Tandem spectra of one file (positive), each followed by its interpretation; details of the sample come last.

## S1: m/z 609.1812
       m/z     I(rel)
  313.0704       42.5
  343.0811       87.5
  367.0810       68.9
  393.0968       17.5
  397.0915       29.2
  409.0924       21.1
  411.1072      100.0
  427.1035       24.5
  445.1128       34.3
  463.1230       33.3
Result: [M+H]+ of C28H32O15; a weak lead is COc1cc2oc(-c3ccc(O)c(O)c3)cc(=O)c2c(O)c1C1OC(CO)C(O)C(O)C1OC1OC(C)C(O)C(O)C1O or something close to it. Likely class: Flavonoids. Confidence 0.52. tR 4.4 min.
Assigned peaks: m/z 463.1230 C22H23O11+ | m/z 445.1128 C22H21O10+ | m/z 427.1035 C22H19O9+ | m/z 411.1072 C22H19O8+ | m/z 397.0915 C21H17O8+ | m/z 367.0810 C20H15O7+ | m/z 343.0811 C18H15O7+ | m/z 313.0704 C17H13O6+

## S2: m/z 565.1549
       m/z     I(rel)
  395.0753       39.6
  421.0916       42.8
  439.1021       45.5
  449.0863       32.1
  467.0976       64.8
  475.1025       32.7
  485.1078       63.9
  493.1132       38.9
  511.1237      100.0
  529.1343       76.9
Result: [M+H]+ of C26H28O14; a weak lead is CC1OC(c2c(O)c(C3OCC(O)C(O)C3O)c3oc(-c4ccc(O)c(O)c4)cc(=O)c3c2O)C(O)C(O)C1O or something close to it. Likely class: Flavonoids. Confidence 0.50. tR 4.4 min.
Assigned peaks: m/z 529.1343 C26H25O12+ (2 H2O lost) | m/z 511.1237 C26H23O11+ (3 H2O lost) | m/z 493.1132 C26H21O10+ (H8O4 lost) | m/z 485.1078 C24H21O11+ (C2H8O3 lost) | m/z 475.1025 C26H19O9+ (H10O5 lost) | m/z 467.0976 C24H19O10+ (C2H10O4 lost) | m/z 449.0863 C24H17O9+ | m/z 439.1021 C23H19O9+ | m/z 421.0916 C23H17O8+
Candidates for C26H28O14 [M+H]+, with the chance of each: 0.17 CC1OC(c2c(O)c(C3OCC(O)C(O)C3O)c3oc(-c4ccc(O)c(O)c4)cc(=O)c3c2O)C(O)C(O)C1O | 0.10 CC1OC(c2c(O)c(C3OCC(O)C(O)C3O)c(O)c3c(=O)cc(-c4ccc(O)c(O)c4)oc23)C(O)C(O)C1O | 0.73 other

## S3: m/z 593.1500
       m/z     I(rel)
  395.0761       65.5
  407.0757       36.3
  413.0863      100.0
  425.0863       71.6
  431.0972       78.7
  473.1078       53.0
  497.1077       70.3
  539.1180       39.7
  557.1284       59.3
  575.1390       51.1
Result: C27H29O15+; most likely C27H28O15 as [M+H]+. No structure assigned. Confidence 0.85. tR 4.4 min.
Assigned peaks: m/z 575.1390 C27H27O14+ (H2O lost) | m/z 557.1284 C27H25O13+ (2 H2O lost) | m/z 539.1180 C27H23O12+ (3 H2O lost) | m/z 497.1077 C25H21O11+ (C2H8O4 lost) | m/z 473.1078 C23H21O11+ | m/z 431.0972 C21H19O10+ | m/z 425.0863 C22H17O9+ | m/z 413.0863 C21H17O9+ | m/z 395.0761 C21H15O8+

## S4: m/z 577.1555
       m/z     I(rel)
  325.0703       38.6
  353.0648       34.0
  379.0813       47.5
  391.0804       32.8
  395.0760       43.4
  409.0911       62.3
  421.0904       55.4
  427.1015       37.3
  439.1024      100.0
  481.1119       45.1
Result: C27H29O14+; most likely C27H28O14 as [M+H]+. No structure assigned. Likely class: Flavonoids. Confidence 0.82. tR 4.4 min.
Assigned peaks: m/z 481.1119 C25H21O10+ (C2H8O4 lost) | m/z 439.1024 C23H19O9+ | m/z 427.1015 C22H19O9+ | m/z 409.0911 C22H17O8+ | m/z 395.0760 C21H15O8+ | m/z 379.0813 C21H15O7+ | m/z 353.0648 C19H13O7+ | m/z 325.0703 C18H13O6+

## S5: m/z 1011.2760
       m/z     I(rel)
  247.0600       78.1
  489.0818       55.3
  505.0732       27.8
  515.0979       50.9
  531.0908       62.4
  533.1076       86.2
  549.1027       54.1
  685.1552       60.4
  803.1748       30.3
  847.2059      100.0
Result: C48H51O24+; most likely C48H50O24 as [M+H]+. No structure assigned. Confidence 0.76. tR 4.4 min.
Assigned peaks: m/z 847.2059 C42H39O19+ | m/z 685.1552 C36H29O14+ | m/z 515.0979 C28H19O10+ | m/z 489.0818 C26H17O10+ | m/z 247.0600 C13H11O5+

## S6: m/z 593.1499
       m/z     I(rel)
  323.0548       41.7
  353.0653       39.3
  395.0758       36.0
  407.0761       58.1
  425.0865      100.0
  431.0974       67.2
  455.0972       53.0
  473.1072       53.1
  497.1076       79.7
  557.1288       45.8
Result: C27H29O15+; most likely C27H28O15 as [M+H]+. No structure assigned. Confidence 0.85. tR 4.4 min.
Assigned peaks: m/z 557.1288 C27H25O13+ (2 H2O lost) | m/z 497.1076 C25H21O11+ (C2H8O4 lost) | m/z 473.1072 C23H21O11+ | m/z 455.0972 C23H19O10+ | m/z 431.0974 C21H19O10+ | m/z 425.0865 C22H17O9+ | m/z 395.0758 C21H15O8+ | m/z 353.0653 C19H13O7+ | m/z 323.0548 C18H11O6+

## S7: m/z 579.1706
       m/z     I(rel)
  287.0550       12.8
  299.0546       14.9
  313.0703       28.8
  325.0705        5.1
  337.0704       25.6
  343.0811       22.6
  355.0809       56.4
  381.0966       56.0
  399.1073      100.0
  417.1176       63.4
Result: [M+H]+ of C27H30O14; a weak lead is Farobin a, CC1OC(c2c(OC3OC(CO)C(O)C(O)C3O)cc3oc(-c4ccc(O)c(O)c4)cc(=O)c3c2O)CC(O)C1O or something close to it. Likely class: Flavonoids. Confidence 0.51. tR 4.4 min.
Assigned peaks: m/z 417.1176 C21H21O9+ | m/z 399.1073 C21H19O8+ | m/z 381.0966 C21H17O7+ | m/z 355.0809 C19H15O7+ | m/z 343.0811 C18H15O7+ | m/z 337.0704 C19H13O6+ | m/z 325.0705 C18H13O6+ | m/z 313.0703 C17H13O6+ | m/z 299.0546 C16H11O6+ | m/z 287.0550 C15H11O6+

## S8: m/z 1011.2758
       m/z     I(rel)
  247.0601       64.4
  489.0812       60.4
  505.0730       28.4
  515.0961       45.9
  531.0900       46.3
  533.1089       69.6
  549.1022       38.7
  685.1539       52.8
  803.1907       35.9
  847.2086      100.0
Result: C48H51O24+; most likely C48H50O24 as [M+H]+. No structure assigned. Confidence 0.75. tR 4.4 min.
Assigned peaks: m/z 847.2086 C42H39O19+ | m/z 803.1907 C33H39O23+ | m/z 685.1539 C36H29O14+ | m/z 515.0961 C28H19O10+ | m/z 489.0812 C26H17O10+ | m/z 247.0601 C13H11O5+

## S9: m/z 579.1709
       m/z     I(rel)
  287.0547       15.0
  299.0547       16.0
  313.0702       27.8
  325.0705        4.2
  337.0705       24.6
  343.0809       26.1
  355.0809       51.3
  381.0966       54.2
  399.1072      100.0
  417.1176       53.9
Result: [M+H]+ of C27H30O14; a weak lead is Farobin a, CC1OC(c2c(OC3OC(CO)C(O)C(O)C3O)cc3oc(-c4ccc(O)c(O)c4)cc(=O)c3c2O)CC(O)C1O or something close to it. Likely class: Flavonoids. Confidence 0.51. tR 4.4 min.
Assigned peaks: m/z 417.1176 C21H21O9+ | m/z 399.1072 C21H19O8+ | m/z 381.0966 C21H17O7+ | m/z 355.0809 C19H15O7+ | m/z 343.0809 C18H15O7+ | m/z 337.0705 C19H13O6+ | m/z 325.0705 C18H13O6+ | m/z 313.0702 C17H13O6+ | m/z 299.0547 C16H11O6+ | m/z 287.0547 C15H11O6+

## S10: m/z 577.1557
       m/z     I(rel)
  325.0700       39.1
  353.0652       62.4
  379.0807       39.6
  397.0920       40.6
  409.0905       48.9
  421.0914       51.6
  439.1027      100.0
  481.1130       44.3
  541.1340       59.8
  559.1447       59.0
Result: C27H29O14+; most likely C27H28O14 as [M+H]+. No structure assigned. Likely class: Flavonoids. Confidence 0.82. tR 4.4 min.
Assigned peaks: m/z 559.1447 C27H27O13+ (H2O lost) | m/z 541.1340 C27H25O12+ (2 H2O lost) | m/z 481.1130 C25H21O10+ (C2H8O4 lost) | m/z 439.1027 C23H19O9+ | m/z 409.0905 C22H17O8+ | m/z 397.0920 C21H17O8+ | m/z 379.0807 C21H15O7+ | m/z 353.0652 C19H13O7+ | m/z 325.0700 C18H13O6+

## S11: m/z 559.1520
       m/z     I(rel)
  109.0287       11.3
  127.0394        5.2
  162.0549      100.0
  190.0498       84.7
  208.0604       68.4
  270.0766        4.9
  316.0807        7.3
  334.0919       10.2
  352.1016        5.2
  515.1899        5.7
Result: Fragments with one fitting formula: 127.0394 C6H7O3+, 109.0287 C6H5O2+. tR 4.4 min.

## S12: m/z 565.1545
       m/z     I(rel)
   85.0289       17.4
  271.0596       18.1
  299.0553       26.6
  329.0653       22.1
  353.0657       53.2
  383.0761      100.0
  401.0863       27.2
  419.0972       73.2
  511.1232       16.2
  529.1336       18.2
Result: [M+H]+ of C26H28O14; a weak lead is 6-C-[2-O-rhamnopyranosyl-(1''->2')]-xylopyranosylluteolin, CC1OC(OC2C(c3c(O)cc4oc(-c5ccc(O)c(O)c5)cc(=O)c4c3O)OCC(O)C2O)C(O)C(O)C1O or something close to it. Likely class: Flavonoids. Confidence 0.52. tR 4.4 min.
Assigned peaks: m/z 529.1336 C26H25O12+ (2 H2O lost) | m/z 511.1232 C26H23O11+ (3 H2O lost) | m/z 419.0972 C20H19O10+ | m/z 401.0863 C20H17O9+ | m/z 383.0761 C20H15O8+ | m/z 353.0657 C19H13O7+ | m/z 329.0653 C17H13O7+ | m/z 299.0553 C16H11O6+ | m/z 271.0596 C15H11O5+ | m/z 85.0289 C4H5O2+
Candidates for C26H28O14 [M+H]+, with the chance of each: 0.06 CC1OC(OC2C(c3c(O)cc4oc(-c5ccc(O)c(O)c5)cc(=O)c4c3O)OC(CO)C2O)C(O)C(O)C1O | 0.04 6-C-[2-O-rhamnopyranosyl-(1''->2')]-xylopyranosylluteolin, CC1OC(OC2C(c3c(O)cc4oc(-c5ccc(O)c(O)c5)cc(=O)c4c3O)OCC(O)C2O)C(O)C(O)C1O | 0.90 other

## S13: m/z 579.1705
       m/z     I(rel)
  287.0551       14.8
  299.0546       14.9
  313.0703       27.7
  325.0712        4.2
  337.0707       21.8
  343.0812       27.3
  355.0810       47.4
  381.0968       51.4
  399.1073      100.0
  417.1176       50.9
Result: [M+H]+ of C27H30O14; a weak lead is Farobin a, CC1OC(c2c(OC3OC(CO)C(O)C(O)C3O)cc3oc(-c4ccc(O)c(O)c4)cc(=O)c3c2O)CC(O)C1O or something close to it. Likely class: Flavonoids. Confidence 0.51. tR 4.4 min.
Assigned peaks: m/z 417.1176 C21H21O9+ | m/z 399.1073 C21H19O8+ | m/z 381.0968 C21H17O7+ | m/z 355.0810 C19H15O7+ | m/z 343.0812 C18H15O7+ | m/z 337.0707 C19H13O6+ | m/z 325.0712 C18H13O6+ | m/z 313.0703 C17H13O6+ | m/z 299.0546 C16H11O6+ | m/z 287.0551 C15H11O6+

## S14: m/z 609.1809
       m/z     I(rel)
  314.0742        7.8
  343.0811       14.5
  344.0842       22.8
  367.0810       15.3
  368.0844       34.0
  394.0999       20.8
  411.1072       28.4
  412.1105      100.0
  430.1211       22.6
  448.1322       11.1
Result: The ion is C28H33O15+. Much of the strong signal is not assigned to this ion. tR 4.4 min.

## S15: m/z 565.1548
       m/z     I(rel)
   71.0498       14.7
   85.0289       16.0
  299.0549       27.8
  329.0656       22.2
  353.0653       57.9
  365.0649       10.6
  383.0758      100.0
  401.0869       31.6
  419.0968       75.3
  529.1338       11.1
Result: [M+H]+ of C26H28O14; a weak lead is 6-C-[2-O-rhamnopyranosyl-(1''->2')]-xylopyranosylluteolin, CC1OC(OC2C(c3c(O)cc4oc(-c5ccc(O)c(O)c5)cc(=O)c4c3O)OCC(O)C2O)C(O)C(O)C1O or something close to it. Likely class: Flavonoids. Confidence 0.52. tR 4.4 min.
Assigned peaks: m/z 529.1338 C26H25O12+ (2 H2O lost) | m/z 419.0968 C20H19O10+ | m/z 401.0869 C20H17O9+ | m/z 383.0758 C20H15O8+ | m/z 353.0653 C19H13O7+ | m/z 329.0656 C17H13O7+ | m/z 299.0549 C16H11O6+ | m/z 85.0289 C4H5O2+ | m/z 71.0498 C4H7O+
Candidates for C26H28O14 [M+H]+, with the chance of each: 0.06 CC1OC(OC2C(c3c(O)cc4oc(-c5ccc(O)c(O)c5)cc(=O)c4c3O)OC(CO)C2O)C(O)C(O)C1O | 0.04 6-C-[2-O-rhamnopyranosyl-(1''->2')]-xylopyranosylluteolin, CC1OC(OC2C(c3c(O)cc4oc(-c5ccc(O)c(O)c5)cc(=O)c4c3O)OCC(O)C2O)C(O)C(O)C1O | 0.90 other

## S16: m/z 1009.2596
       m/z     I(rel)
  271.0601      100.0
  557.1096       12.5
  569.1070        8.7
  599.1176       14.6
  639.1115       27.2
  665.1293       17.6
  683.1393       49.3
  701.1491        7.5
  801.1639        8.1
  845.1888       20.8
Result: C48H49O24+; most likely C48H48O24 as [M+H]+. No structure assigned. Likely class: Flavonoids. Confidence 0.86. tR 4.4 min.
Assigned peaks: m/z 845.1888 C42H37O19+ | m/z 801.1639 C40H33O18+ | m/z 701.1491 C36H29O15+ | m/z 683.1393 C36H27O14+ | m/z 665.1293 C36H25O13+ | m/z 639.1115 C34H23O13+ | m/z 599.1176 C32H23O12+ | m/z 557.1096 C30H21O11+ | m/z 271.0601 C15H11O5+

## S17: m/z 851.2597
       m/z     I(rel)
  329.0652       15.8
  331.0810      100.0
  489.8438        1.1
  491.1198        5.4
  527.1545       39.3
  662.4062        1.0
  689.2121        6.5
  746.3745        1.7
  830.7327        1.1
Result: C39H47O21+; most likely C39H46O21 as [M+H]+. No structure assigned. Likely class: Flavonoids. Confidence 0.87. tR 4.4 min.
Assigned peaks: m/z 527.1545 C27H27O11+ | m/z 491.1198 C23H23O12+ | m/z 331.0810 C17H15O7+ | m/z 329.0652 C17H13O7+

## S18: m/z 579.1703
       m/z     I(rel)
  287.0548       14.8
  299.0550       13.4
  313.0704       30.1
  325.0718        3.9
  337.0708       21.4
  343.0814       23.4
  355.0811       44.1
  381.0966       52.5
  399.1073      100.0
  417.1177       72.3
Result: [M+H]+ of C27H30O14; a weak lead is Farobin a, CC1OC(c2c(OC3OC(CO)C(O)C(O)C3O)cc3oc(-c4ccc(O)c(O)c4)cc(=O)c3c2O)CC(O)C1O or something close to it. Likely class: Flavonoids. Confidence 0.51. tR 4.5 min.
Assigned peaks: m/z 417.1177 C21H21O9+ | m/z 399.1073 C21H19O8+ | m/z 381.0966 C21H17O7+ | m/z 355.0811 C19H15O7+ | m/z 343.0814 C18H15O7+ | m/z 337.0708 C19H13O6+ | m/z 313.0704 C17H13O6+ | m/z 299.0550 C16H11O6+ | m/z 287.0548 C15H11O6+

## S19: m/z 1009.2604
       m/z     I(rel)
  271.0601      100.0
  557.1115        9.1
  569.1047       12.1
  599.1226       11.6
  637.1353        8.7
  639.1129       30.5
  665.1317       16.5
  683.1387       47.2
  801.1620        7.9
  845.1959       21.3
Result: C48H49O24+; most likely C48H48O24 as [M+H]+. No structure assigned. Likely class: Flavonoids. Confidence 0.86. tR 4.5 min.
Assigned peaks: m/z 683.1387 C36H27O14+ | m/z 665.1317 C36H25O13+ | m/z 639.1129 C34H23O13+ | m/z 637.1353 C35H25O12+ | m/z 599.1226 C25H27O17+ | m/z 569.1047 C13H29O24+ | m/z 557.1115 C23H25O16+ | m/z 271.0601 C15H11O5+

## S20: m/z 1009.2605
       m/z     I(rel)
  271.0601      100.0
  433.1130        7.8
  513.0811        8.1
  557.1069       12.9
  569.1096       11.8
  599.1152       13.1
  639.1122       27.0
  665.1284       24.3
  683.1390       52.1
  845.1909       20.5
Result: C48H49O24+; most likely C48H48O24 as [M+H]+. No structure assigned. Likely class: Flavonoids. Confidence 0.86. tR 4.5 min.
Assigned peaks: m/z 845.1909 C42H37O19+ | m/z 683.1390 C36H27O14+ | m/z 665.1284 C36H25O13+ | m/z 639.1122 C34H23O13+ | m/z 569.1096 C31H21O11+ | m/z 557.1069 C30H21O11+ | m/z 513.0811 C28H17O10+ | m/z 433.1130 C21H21O10+ | m/z 271.0601 C15H11O5+

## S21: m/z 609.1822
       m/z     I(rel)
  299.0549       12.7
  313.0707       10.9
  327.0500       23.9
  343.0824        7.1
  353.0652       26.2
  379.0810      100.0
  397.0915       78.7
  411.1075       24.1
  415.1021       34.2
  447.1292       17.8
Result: C28H33O15+; most likely C28H32O15 as [M+H]+. No structure assigned. Confidence 0.99. tR 4.5 min.
Assigned peaks: m/z 447.1292 C22H23O10+ | m/z 415.1021 C21H19O9+ | m/z 411.1075 C22H19O8+ | m/z 397.0915 C21H17O8+ | m/z 353.0652 C19H13O7+ | m/z 343.0824 C18H15O7+ | m/z 327.0500 C17H11O7+ | m/z 313.0707 C17H13O6+ | m/z 299.0549 C16H11O6+

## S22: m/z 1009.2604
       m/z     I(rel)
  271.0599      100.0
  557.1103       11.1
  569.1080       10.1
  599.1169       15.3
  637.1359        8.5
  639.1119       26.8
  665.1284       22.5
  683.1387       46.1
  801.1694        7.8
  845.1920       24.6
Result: C48H49O24+; most likely C48H48O24 as [M+H]+. No structure assigned. Likely class: Flavonoids. Confidence 0.86. tR 4.5 min.
Assigned peaks: m/z 845.1920 C42H37O19+ | m/z 683.1387 C36H27O14+ | m/z 665.1284 C36H25O13+ | m/z 639.1119 C34H23O13+ | m/z 637.1359 C35H25O12+ | m/z 599.1169 C32H23O12+ | m/z 569.1080 C31H21O11+ | m/z 557.1103 C30H21O11+ | m/z 271.0599 C15H11O5+

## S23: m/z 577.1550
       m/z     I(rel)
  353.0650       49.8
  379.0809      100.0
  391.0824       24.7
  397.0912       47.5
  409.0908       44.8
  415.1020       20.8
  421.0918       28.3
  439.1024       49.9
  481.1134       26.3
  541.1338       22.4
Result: C27H29O14+; most likely C27H28O14 as [M+H]+. No structure assigned. Likely class: Flavonoids. Confidence 0.83. tR 4.5 min.
Assigned peaks: m/z 541.1338 C27H25O12+ (2 H2O lost) | m/z 481.1134 C25H21O10+ (C2H8O4 lost) | m/z 439.1024 C23H19O9+ | m/z 415.1020 C21H19O9+ | m/z 409.0908 C22H17O8+ | m/z 397.0912 C21H17O8+ | m/z 379.0809 C21H15O7+ | m/z 353.0650 C19H13O7+

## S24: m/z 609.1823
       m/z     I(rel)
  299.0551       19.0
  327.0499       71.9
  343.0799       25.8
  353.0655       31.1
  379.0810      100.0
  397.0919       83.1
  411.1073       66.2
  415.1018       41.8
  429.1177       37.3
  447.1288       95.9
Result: C28H33O15+; most likely C28H32O15 as [M+H]+. No structure assigned. Confidence 0.99. tR 4.5 min.
Assigned peaks: m/z 447.1288 C22H23O10+ | m/z 429.1177 C22H21O9+ | m/z 415.1018 C21H19O9+ | m/z 411.1073 C22H19O8+ | m/z 397.0919 C21H17O8+ | m/z 353.0655 C19H13O7+ | m/z 343.0799 C18H15O7+ | m/z 327.0499 C17H11O7+ | m/z 299.0551 C16H11O6+

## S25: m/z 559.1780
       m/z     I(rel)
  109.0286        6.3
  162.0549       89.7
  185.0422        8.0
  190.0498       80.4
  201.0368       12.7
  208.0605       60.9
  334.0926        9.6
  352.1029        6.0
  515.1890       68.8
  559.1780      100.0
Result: The ion is C26H32NaO12+. A better scan would help confirm this. tR 4.5 min.

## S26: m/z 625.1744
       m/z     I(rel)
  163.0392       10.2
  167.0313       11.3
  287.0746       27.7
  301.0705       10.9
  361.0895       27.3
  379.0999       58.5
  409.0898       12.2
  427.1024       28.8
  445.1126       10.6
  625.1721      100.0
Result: C26H34NaO16+; most likely C26H34O16 as [M+Na]+. No structure assigned. Likely class: Cinnamic acids and derivatives. A better scan would help confirm this. Confidence 0.78. tR 4.5 min.
Assigned peaks: m/z 625.1721 C26H34NaO16+ (precursor) | m/z 445.1126 C20H22NaO10+ | m/z 427.1024 C20H20NaO9+ | m/z 379.0999 C16H20NaO9+ | m/z 361.0895 C16H18NaO8+ | m/z 301.0705 C16H13O6+ | m/z 287.0746 C10H16NaO8+ | m/z 167.0313 C6H8NaO4+ | m/z 163.0392 C9H7O3+

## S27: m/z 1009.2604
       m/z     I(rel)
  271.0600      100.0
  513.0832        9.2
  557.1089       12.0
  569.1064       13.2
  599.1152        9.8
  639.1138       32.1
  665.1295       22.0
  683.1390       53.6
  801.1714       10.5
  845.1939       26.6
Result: C48H49O24+; most likely C48H48O24 as [M+H]+. No structure assigned. Likely class: Flavonoids. Confidence 0.86. tR 4.5 min.
Assigned peaks: m/z 845.1939 C42H37O19+ | m/z 801.1714 C33H37O23+ | m/z 683.1390 C36H27O14+ | m/z 665.1295 C36H25O13+ | m/z 639.1138 C34H23O13+ | m/z 557.1089 C30H21O11+ | m/z 513.0832 C28H17O10+ | m/z 271.0600 C15H11O5+

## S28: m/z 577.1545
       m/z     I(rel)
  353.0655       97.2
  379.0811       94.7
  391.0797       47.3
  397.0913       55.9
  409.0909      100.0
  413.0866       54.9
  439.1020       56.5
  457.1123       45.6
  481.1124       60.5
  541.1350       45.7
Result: C27H29O14+; most likely C27H28O14 as [M+H]+. No structure assigned. Likely class: Flavonoids. Confidence 0.83. tR 4.5 min.
Assigned peaks: m/z 541.1350 C27H25O12+ (2 H2O lost) | m/z 481.1124 C25H21O10+ (C2H8O4 lost) | m/z 457.1123 C23H21O10+ | m/z 439.1020 C23H19O9+ | m/z 413.0866 C21H17O9+ | m/z 409.0909 C22H17O8+ | m/z 397.0913 C21H17O8+ | m/z 379.0811 C21H15O7+ | m/z 353.0655 C19H13O7+

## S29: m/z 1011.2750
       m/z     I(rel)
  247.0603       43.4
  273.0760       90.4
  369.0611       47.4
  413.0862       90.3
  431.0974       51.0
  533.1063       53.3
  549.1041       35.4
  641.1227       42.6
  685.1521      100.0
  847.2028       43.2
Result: C48H51O24+; most likely C48H50O24 as [M+H]+. No structure assigned. Confidence 0.73. tR 4.5 min.
Assigned peaks: m/z 641.1227 C23H29O21+ | m/z 431.0974 C21H19O10+ | m/z 413.0862 C21H17O9+ | m/z 369.0611 C19H13O8+ | m/z 273.0760 C15H13O5+ | m/z 247.0603 C13H11O5+

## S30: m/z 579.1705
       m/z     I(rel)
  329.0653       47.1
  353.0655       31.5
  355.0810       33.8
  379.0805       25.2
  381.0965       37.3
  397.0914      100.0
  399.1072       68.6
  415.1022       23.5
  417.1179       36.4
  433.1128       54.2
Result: [M+H]+ of C27H30O14; a weak lead is CC1OC(OC2C(c3c(O)cc4oc(-c5ccc(O)c(O)c5)cc(=O)c4c3O)OC(C)C(O)C2O)C(O)C(O)C1O or something close to it. Likely class: Flavonoids. Confidence 0.50. tR 4.6 min.
Assigned peaks: m/z 433.1128 C21H21O10+ | m/z 417.1179 C21H21O9+ | m/z 415.1022 C21H19O9+ | m/z 399.1072 C21H19O8+ | m/z 397.0914 C21H17O8+ | m/z 381.0965 C21H17O7+ | m/z 355.0810 C19H15O7+ | m/z 353.0655 C19H13O7+ | m/z 329.0653 C17H13O7+
Candidates for C27H30O14 [M+H]+, with the chance of each: 0.10 CC1OC(OC2C(c3c(O)cc4oc(-c5ccc(O)c(O)c5)cc(=O)c4c3O)OC(C)C(O)C2O)C(O)C(O)C1O | 0.90 other

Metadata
Sample origin: Schizachyrium scoparium
MS platform: Orbitrap Fusion
Study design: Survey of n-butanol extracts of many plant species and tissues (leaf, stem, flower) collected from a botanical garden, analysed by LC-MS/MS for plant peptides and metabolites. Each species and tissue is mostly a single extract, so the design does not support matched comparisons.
Setting: botanical garden, adult live plants
Material: flower
Dataset: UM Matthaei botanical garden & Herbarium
Keywords: Plant peptides
MassIVE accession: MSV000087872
